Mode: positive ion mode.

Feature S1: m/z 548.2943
S 30-100%:
461.2623, 341.3060 [C21H41O3+], 462.2700, 195.0052, 146.9825
M 5-30%:
184.0759 [C12H10NO+], 207.9980 [C3H8NNaO6P+], 342.3077, 443.2516, 487.2760 [C23H45NaO7P+ loss of CH3NO2], 548.2933 [precursor], 488.2914, 381.2998, 120.9656, 463.2689, 185.0761, 546.3593, 120.0678
Assignment: A weak lead: LPS 18:0, C24H48NO9P, [M+Na]+. Estimated probability 0.56. It comes off at 250 s.

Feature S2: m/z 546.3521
S 30-100%:
146.9823 [C2H5NaO4P+], 341.3044 [C21H41O3+], 487.2777 [C23H45NaO7P+ loss of C3H9N]
M 5-30%:
342.3064, 546.3494 [precursor], 488.2817, 489.2831, 147.9848, 285.2763 [C18H37O2+], 184.0734
W 0-5%:
267.2675 [C18H35O+], 487.2213, 104.1067 [C5H14NO+], 123.1180 [C9H15+], 363.2825, 164.9931, 127.1530, 461.2675
Assignment: Probably LPC 18:0, C26H54NO7P, as [M+Na]+. Estimated probability 0.76. It comes off at 253 s.

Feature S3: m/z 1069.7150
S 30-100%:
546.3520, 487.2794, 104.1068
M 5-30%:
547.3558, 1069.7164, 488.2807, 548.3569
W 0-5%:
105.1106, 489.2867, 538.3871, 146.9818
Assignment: Composition C52H108N2NaO14P2+; not identified further. Some main peaks are unassigned, so the spectrum may be mixed. It comes off at 259 s.

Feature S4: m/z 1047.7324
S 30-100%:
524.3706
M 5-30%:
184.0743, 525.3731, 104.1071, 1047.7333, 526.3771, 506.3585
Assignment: Composition C52H109N2O14P2+; not identified further. Some main peaks are unassigned, so the spectrum may be mixed. It comes off at 260 s.

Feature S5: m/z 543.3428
S 30-100%:
487.2788 [C20H44N2O9P+ loss of C4H8], 104.1068 [C5H14NO+]
M 5-30%:
146.9818, 341.3036 [C21H41O3+], 488.2814
W 0-5%:
443.2534, 506.3616, 164.9932, 342.3099, 86.0966, 507.3670, 543.3434 [precursor], 240.1002, 176.9940, 447.2872
Assignment: A weak lead: LPS 18:0, C24H48NO9P, [M+NH4]+. Another ion of the same compound would help confirm this. Estimated probability 0.51. It comes off at 260 s.

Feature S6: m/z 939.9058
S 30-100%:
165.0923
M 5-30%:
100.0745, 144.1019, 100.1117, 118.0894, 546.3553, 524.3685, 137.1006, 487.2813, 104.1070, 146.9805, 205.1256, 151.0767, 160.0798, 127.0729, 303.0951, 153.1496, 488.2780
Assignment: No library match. No formula scored well. Small ions: 104.1070 C5H14NO+, 100.1117 C6H14N+. It comes off at 264 s.

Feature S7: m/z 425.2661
S 30-100%:
113.0001 [CH6O4P+], 313.2749 [C19H37O3+], 169.0268
M 5-30%:
314.2751, 109.1028 [C8H13+], 239.2398, 95.0862 [C7H11+]
W 0-5%:
83.0911, 170.0354, 137.1284, 83.0475 [C5H7O+], 114.0049, 119.0910, 131.0142, 79.0587, 147.1229, 343.6656, 187.0375
Assignment: [M+H]+ of C20H41O7P; a weak lead is CCCCCCCCCCCCCCCC(=O)OCC(O)COP(=O)(O)OC or something close to it. Likely class: Glycerophospholipids. Estimated probability 0.59. It comes off at 267 s.
Possible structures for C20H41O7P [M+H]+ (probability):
CCCCCCCCCCCCCCCC(=O)OCC(O)COP(=O)(O)OC (0.59)
CCCCCCCCCCCCCCCC(=O)OC(CO)COP(=O)(O)OC (in silico) (0.05)
none of these (0.36)

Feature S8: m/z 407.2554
S 30-100%:
169.0269, 112.9996 [CH6O4P+]
M 5-30%:
170.0326, 98.9775, 81.0615, 357.2307, 131.0127, 151.0153 [C4H8O4P+], 357.1930, 168.9774, 155.0257, 107.0218, 94.9868, 115.0084, 137.1389, 186.9709, 233.0151, 294.3018
Assignment: Likely formula C20H39O6P ([M+H]+, ion C20H40O6P+). This scan alone may not settle the call. Estimated probability 0.76. It comes off at 267 s.
Possible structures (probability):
CCCCCCCCCCCCCCCC(=O)OCC1COP(=O)(OC)O1 as [M+H]+ (in silico) (0.11)
CCCCCCCCCCCCCCCC(=O)OCC(O)COP(=O)(O)OC as [M+H-H2O]+ (0.06)
none of these (0.83)

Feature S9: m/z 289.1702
S 30-100%:
198.1157
M 5-30%:
197.1080 [C13H13N2+ loss of C7H8], 199.1200, 182.0954 [C13H12N+], 183.1031
W 0-5%:
180.0815 [C13H10N+], 106.0643 [C7H8N+], 289.1692 [precursor], 181.0889, 168.0799, 93.0561
Assignment: [M+H]+ of C20H20N2; best candidate, uncertain: DTPD, Cc1ccccc1Nc1ccc(Nc2ccccc2C)cc1. Likely class: Benzene and substituted derivatives. Estimated probability 0.68. It comes off at 272 s.
Possible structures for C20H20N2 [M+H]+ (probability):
DTPD, Cc1ccccc1Nc1ccc(Nc2ccccc2C)cc1 (0.68)
1-N,4-N-bis(4-methylphenyl)benzene-1,4-diamine, Cc1ccc(Nc2ccc(Nc3ccc(C)cc3)cc2)cc1 (0.08)
1-N,4-N-bis(3-methylphenyl)benzene-1,4-diamine, Cc1cccc(Nc2ccc(Nc3cccc(C)c3)cc2)c1 (0.03)
none of these (0.21)

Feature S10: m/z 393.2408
S 30-100%:
155.0119, 98.9847 [H4O4P+]
M 5-30%:
109.0997 [C8H13+], 95.0850 [C7H11+], 116.9936, 97.1012 [C7H13+], 339.2025, 110.1052, 123.1176 [C9H15+], 77.0356, 156.0157, 137.1321 [C10H17+], 136.9969
W 0-5%:
93.0675, 95.0620, 162.0511, 151.1526, 207.1218
Assignment: Composition C19H38O6P+; not identified further. Estimated probability 0.93. It comes off at 282 s.

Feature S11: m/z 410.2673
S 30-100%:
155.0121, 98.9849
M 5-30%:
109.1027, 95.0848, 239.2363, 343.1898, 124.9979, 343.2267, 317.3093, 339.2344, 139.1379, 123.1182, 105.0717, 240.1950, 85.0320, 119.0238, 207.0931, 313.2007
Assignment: Ion formula probably C19H41NO6P+. It comes off at 282 s.

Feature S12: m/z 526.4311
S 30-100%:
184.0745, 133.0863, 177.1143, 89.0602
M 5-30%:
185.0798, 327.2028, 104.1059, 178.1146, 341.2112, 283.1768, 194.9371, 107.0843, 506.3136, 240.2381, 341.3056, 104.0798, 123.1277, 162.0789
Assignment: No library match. No formula scored well. Small ions: 104.1059 C5H14NO+, 89.0602 C4H9O2+. It comes off at 293 s.

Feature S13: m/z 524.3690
S 30-100%:
184.0739
M 5-30%:
282.2800 [C18H36NO+], 524.3661 [precursor], 270.2714, 252.2714, 300.2888 [C18H38NO2+], 343.1971, 107.0878, 163.1480 [C12H19+], 258.1118, 253.1102, 185.0780, 394.3241, 229.0893, 339.2941, 186.0899, 305.0361, 463.2155
Assignment: Ion formula probably C26H55NO7P+. Likely class: Glycerophospholipids. Estimated probability 0.84. It comes off at 308 s.

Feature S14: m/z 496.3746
S 30-100%:
184.0745, 322.3478 [C22H44N+]
M 5-30%:
104.1085 [C5H14NO+], 98.9869, 323.3544, 124.9982 [C2H6O4P+], 155.0122, 217.0339, 258.1159, 149.0154, 476.3500, 494.3647, 185.0731, 322.1337, 356.3595, 218.0376, 278.2885, 116.9920
Assignment: Ion formula probably C25H55NO6P+. Likely class: Glycerophospholipids. Estimated probability 0.65. It comes off at 317 s.
Possible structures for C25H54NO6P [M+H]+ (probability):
1-O-hexadecyl-2-C-methyl-3-phosphatidylcholine, CCCCCCCCCCCCCCCCOCC(C)(O)COP(=O)([O-])OCC[N+](C)(C)C (0.09)
none of these (0.91)

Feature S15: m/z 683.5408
S 30-100%:
353.2649, 354.2715
M 5-30%:
184.0747, 355.2747, 217.1387, 187.0854, 264.2705, 282.2834, 231.1252, 664.6244, 282.2557, 82.9460, 137.0970 [C9H13O+], 229.0741, 80.9521, 184.0364, 227.1312, 306.1012
Assignment: Composition C38H76NaO8+; not identified further. This scan alone may not settle the call. Estimated probability 0.93. It comes off at 318 s.

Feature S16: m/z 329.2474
S 30-100%:
91.0525, 105.0704 [C8H9+], 107.0859 [C8H11+], 145.1013 [C11H13+], 131.0862 [C10H11+], 117.0694 [C9H9+], 161.1327 [C12H17+], 215.1797 [C16H23+], 173.1351, 133.1006 [C10H13+], 93.0689 [C7H9+], 119.0860 [C9H11+], 121.1009 [C9H13+], 175.1489 [C13H19+], 159.1178 [C12H15+], 201.1626 [C15H21+], 329.2475 [precursor], 171.1168 [C13H15+]
Assignment: Composition C22H33O2+; not identified further. Estimated probability 1.00. It comes off at 323 s.

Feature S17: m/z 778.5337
S 30-100%:
184.0741, 146.9820
M 5-30%:
599.4975, 577.5180 [C37H69O4+], 723.4899 [C41H72O8P+ loss of C3H5N], 595.4680, 164.9928
W 0-5%:
86.0971 [C5H12N+], 185.0746, 573.4877 [C37H65O4+], 597.4833, 575.5018 [C37H67O4+], 596.4670, 778.5289 [precursor], 379.2417, 504.3564, 574.4998, 721.4628
Assignment: Probably PC 36:6, C44H76NO8P, as [M+H]+. This scan alone may not settle the call. Estimated probability 0.83. It comes off at 345 s.

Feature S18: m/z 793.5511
S 30-100%:
184.0731 [C5H15NO4P+]
M 5-30%:
146.9829 [C4H4O4P+], 186.0745 [C8H12NO4+], 649.5118, 666.4752, 542.4937 [C36H64NO2+], 782.5506, 745.4519, 790.5296, 185.0737, 667.4742, 725.5590, 140.0719 [C7H10NO2+], 522.8052, 265.2696, 605.5404, 611.5089, 497.1429
Assignment: Ion formula probably C44H78N2O8P+. Estimated probability 0.56. It comes off at 347 s.

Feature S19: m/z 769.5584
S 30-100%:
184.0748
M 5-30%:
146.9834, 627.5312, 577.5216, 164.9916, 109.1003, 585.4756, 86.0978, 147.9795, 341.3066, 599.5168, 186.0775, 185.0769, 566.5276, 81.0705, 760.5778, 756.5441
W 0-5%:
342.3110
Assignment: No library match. No formula scored well. Small ions: 86.0978 C5H12N+, 81.0705 C6H9+. It comes off at 348 s.

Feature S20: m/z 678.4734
S 30-100%:
184.0752 [C12H10NO+]
M 5-30%:
185.0773, 678.4739 [precursor], 140.0743, 270.1996, 256.2310, 61.0464, 337.1848, 501.3760, 109.1003 [C8H13+], 144.0499, 573.1984, 151.1061, 169.0947, 124.9959, 176.1587, 183.9906, 439.1565
Assignment: Likely formula C35H68NO9P ([M+H]+, ion C35H69NO9P+). Likely class: Glycerophospholipids. Estimated probability 0.73. It comes off at 348 s.

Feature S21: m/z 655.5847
S 30-100%:
339.2873
M 5-30%:
340.2845, 282.2798, 300.2867, 319.3023 [C22H39O+], 341.2882, 574.8587, 133.0952, 184.8993, 620.6101, 269.0747, 184.0716, 264.2458, 264.2700, 343.6548, 351.2231
W 0-5%:
349.2777, 561.5772
Assignment: Ion formula probably C38H80NaO6+. This scan alone may not settle the call. Estimated probability 0.89. It comes off at 358 s.

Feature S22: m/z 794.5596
S 30-100%:
184.0735 [C5H15NO4P+]
M 5-30%:
324.1346 [C16H23NO4P+], 165.0913 [C10H13O2+], 146.9812, 307.1115, 175.0872, 186.0756, 308.1098, 723.4904 [C41H72O8P+ loss of C4H9N], 725.5440 [C42H78O7P+ loss of C3H3NO], 325.1425, 137.1320 [C10H17+], 368.1320, 185.0780, 174.0560 [C10H8NO2+], 191.0844, 351.1022, 86.0967 [C5H12N+]
Assignment: Likely formula C45H80NO8P ([M+H]+, ion C45H81NO8P+). Likely class: Glycerophospholipids. This scan alone may not settle the call. Estimated probability 0.81. It comes off at 360 s.

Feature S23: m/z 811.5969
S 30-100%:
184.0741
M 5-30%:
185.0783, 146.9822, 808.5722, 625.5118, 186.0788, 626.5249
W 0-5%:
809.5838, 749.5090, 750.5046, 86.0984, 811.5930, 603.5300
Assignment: Ion formula probably C45H84N2O8P+. Another ion of the same compound would help confirm this. Estimated probability 0.83. It comes off at 361 s.

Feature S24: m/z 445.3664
S 30-100%:
165.0913 [C10H13O2+], 177.0908 [C11H13O2+]
M 5-30%:
149.0957 [C10H13O+], 163.1134, 166.0944, 191.1057 [C12H15O2+], 175.1141, 109.0991, 220.1408, 203.1079 [C13H15O2+], 137.0958 [C9H13O+], 204.1135, 221.1449, 179.1133, 247.1646, 303.2288 [C20H31O2+], 95.0863 [C7H11+], 178.0931
Assignment: Ion formula probably C29H49O3+. Estimated probability 0.89. It comes off at 362 s.

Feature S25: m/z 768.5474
S 30-100%:
184.0736 [C5H15NO4P+], 146.9835 [C4H4O4P+]
M 5-30%:
707.4630, 583.4641 [C31H68O7P+], 584.4882, 465.2277, 627.5353 [C41H71O4+], 628.5352, 342.3069, 565.5165, 124.9975, 756.5551, 164.9840, 564.5474 [C40H70N+], 91.0547 [C7H7+], 723.4844, 708.4561, 768.5519 [precursor]
Assignment: Ion formula probably C43H79NO8P+. Estimated probability 0.74. It comes off at 363 s.

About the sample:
Organism: Mus musculus
Instrument: impact
Material: feces
Genotype: ApoE knockout
Title: ApoE-Knockout Mice Hypoxia Antibiotics
